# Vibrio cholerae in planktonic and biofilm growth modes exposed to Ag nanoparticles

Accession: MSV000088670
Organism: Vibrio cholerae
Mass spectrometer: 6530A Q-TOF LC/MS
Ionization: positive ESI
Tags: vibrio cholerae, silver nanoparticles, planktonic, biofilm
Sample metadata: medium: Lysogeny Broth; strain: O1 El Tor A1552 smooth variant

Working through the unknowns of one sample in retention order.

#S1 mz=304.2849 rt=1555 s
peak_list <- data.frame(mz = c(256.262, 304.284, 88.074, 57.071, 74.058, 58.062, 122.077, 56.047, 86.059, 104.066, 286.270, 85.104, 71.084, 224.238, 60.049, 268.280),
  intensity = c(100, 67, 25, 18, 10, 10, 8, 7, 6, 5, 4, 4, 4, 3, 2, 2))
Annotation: Tentative composition C17H38NO3+. This ion alone may not settle the call.
Fragment ions: 86.059 = C4H8NO+; 256.262 = C16H34NO+ (CH4O2 lost); 304.284 = C17H38NO3+ (precursor)

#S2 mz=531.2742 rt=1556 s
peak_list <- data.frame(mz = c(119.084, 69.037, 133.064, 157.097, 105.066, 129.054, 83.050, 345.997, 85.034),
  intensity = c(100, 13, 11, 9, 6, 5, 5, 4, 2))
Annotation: Small ions: 157.097 C7H13N2O2+, 129.054 C6H9O3+.

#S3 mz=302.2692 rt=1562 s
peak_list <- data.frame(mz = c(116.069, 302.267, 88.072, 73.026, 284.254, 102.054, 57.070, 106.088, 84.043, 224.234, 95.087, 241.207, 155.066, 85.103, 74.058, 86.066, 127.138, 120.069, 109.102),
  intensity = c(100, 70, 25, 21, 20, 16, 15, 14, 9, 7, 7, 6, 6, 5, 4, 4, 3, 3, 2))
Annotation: Tentative composition C17H36NO3+. A better scan would help confirm this. Much of the strong signal is not assigned to this ion.

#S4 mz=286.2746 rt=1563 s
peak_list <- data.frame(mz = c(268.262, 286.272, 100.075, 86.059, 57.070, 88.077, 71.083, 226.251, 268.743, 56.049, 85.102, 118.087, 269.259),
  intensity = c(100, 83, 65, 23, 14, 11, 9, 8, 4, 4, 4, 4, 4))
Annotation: Ion C17H36NO2+, likely [M+H]+ of C17H35NO2; structure open.
Fragment ions: 56.049 = C3H6N+; 57.070 = C4H9+; 100.075 = C5H10NO+ (C12H26O lost); 226.251 = C15H32N+ (C2H4O2 lost); 268.262 = C17H34NO+ (H2O lost); 286.272 = C17H36NO2+ (precursor)

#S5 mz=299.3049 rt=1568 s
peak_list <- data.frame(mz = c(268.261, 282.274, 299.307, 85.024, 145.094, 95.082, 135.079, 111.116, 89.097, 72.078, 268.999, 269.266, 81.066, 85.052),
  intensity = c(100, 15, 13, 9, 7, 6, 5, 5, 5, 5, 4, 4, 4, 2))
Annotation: Precursor loses CH5N to 268.261. Small ions: 111.116 C8H15+.

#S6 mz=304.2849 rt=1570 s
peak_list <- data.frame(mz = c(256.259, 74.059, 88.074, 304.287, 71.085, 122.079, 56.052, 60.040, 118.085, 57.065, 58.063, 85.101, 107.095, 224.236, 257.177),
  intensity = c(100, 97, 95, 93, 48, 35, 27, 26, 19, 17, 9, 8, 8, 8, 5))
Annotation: Small ions: 85.101 C6H13+, 74.059 C3H8NO+, 71.085 C5H11+.

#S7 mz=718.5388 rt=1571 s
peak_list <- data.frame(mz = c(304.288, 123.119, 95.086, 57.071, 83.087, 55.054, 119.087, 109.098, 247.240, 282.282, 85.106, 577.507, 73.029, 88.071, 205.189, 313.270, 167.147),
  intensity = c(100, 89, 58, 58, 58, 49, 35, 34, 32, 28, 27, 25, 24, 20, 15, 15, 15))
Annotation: Ion C39H77NO8P+, likely [M+NH4]+ of C39H73O8P; structure open.

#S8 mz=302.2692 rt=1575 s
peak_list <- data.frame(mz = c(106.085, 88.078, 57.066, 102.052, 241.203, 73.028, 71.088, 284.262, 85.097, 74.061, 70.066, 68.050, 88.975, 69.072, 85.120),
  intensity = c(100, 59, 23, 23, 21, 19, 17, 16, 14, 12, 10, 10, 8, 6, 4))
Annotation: Ion C17H36NO3+, likely [M+H]+ of C17H35NO3; structure open. A better scan would help confirm this.
Fragment ions: 68.050 = C4H6N+; 70.066 = C4H8N+; 73.028 = C3H5O2+; 74.061 = C3H8NO+; 106.085 = C4H12NO2+ (C13H24O lost)
Candidates for C17H35NO3 [M+H]+, with the chance of each: CCCCCCCCCCCCCNC(C(=O)O)C(C)O (13%); N,N-bis(2-hydroxyethyl)tridecanamide, CCCCCCCCCCCCC(=O)N(CCO)CCO (5%); none of these (82%)

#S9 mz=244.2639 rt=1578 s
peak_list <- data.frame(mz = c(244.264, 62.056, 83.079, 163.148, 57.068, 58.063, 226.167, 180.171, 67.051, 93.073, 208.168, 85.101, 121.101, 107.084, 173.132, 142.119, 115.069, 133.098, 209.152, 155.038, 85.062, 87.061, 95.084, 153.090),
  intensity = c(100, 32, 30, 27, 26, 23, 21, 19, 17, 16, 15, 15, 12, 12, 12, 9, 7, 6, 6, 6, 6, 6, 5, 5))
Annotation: Small ions: 85.101 C6H13+.

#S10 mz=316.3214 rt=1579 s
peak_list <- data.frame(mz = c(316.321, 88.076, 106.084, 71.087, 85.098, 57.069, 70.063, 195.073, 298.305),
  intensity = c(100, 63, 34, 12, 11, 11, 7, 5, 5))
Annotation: Tentative composition C19H42NO2+. A better scan would help confirm this.

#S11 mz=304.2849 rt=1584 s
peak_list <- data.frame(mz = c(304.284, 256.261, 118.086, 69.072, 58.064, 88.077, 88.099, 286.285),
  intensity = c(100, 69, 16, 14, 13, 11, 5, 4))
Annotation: Composition C17H38NO3+; not identified further. A better scan would help confirm this.

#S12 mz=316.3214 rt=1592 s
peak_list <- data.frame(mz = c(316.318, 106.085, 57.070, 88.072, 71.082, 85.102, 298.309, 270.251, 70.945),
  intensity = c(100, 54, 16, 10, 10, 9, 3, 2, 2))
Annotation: Formula candidates: C19H42NO2+, score 0.79. Top candidate: [M+H]+ of C19H41NO2. Under C19H42NO2+: peaks explained: 298.309 C19H40NO+, 106.085 C4H12NO2+, 85.102 C6H13+, 57.070 C4H9+.

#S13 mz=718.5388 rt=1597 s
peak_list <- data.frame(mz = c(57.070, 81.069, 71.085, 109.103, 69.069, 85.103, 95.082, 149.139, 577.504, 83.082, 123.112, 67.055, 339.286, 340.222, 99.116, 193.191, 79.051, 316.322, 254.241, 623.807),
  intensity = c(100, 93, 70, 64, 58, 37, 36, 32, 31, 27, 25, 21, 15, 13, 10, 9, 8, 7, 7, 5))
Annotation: Tentative composition C39H77NO8P+. This spectrum alone may not be enough to confirm it.
Fragment ions: 57.070 = C4H9+; 69.069 = C5H9+; 71.085 = C5H11+; 81.069 = C6H9+; 99.116 = C7H15+; 340.222 = C19H32O5+•; 577.504 = C36H67NO4+•

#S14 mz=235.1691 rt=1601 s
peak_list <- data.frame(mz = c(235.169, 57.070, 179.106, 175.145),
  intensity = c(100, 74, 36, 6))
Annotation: [M+H]+ of C15H22O2, probably 3,5-Ditert-butyl-4-hydroxybenzaldehyde, CC(C)(C)c1cc(C=O)cc(C(C)(C)C)c1O.
Fragment ions: 57.070 = C4H9+ (piece *C(C)(C)C); 179.106 = C11H15O2+ (piece *c1cc(C=O)cc(C(C)(C)C)c1O); 235.169 = C15H23O2+ (precursor)
Candidates for C15H22O2 [M+H]+, with the chance of each: 3,5-Ditert-butyl-4-hydroxybenzaldehyde, CC(C)(C)c1cc(C=O)cc(C(C)(C)C)c1O (88%); 3,5-Di-tert-butylsalicylaldehyde, CC(C)(C)c1cc(C=O)c(O)c(C(C)(C)C)c1 (6%); none of these (6%)

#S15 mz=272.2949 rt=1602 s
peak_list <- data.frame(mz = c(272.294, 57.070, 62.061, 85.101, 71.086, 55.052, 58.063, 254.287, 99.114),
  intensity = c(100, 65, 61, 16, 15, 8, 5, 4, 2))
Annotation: Ion C17H38NO+, likely [M+H]+ of C17H37NO; structure open. A better scan would help confirm this.
Fragment ions: 57.070 = C4H9+; 62.061 = C2H8NO+; 85.101 = C6H13+ (C11H25NO lost); 272.294 = C17H38NO+ (precursor)

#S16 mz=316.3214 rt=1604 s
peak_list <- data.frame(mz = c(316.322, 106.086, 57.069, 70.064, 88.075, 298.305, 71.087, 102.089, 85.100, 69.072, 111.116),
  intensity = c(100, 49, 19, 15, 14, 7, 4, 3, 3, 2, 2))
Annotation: Small ions: 106.086 C4H12NO2+, 88.075 C4H10NO+, 57.069 C4H9+.
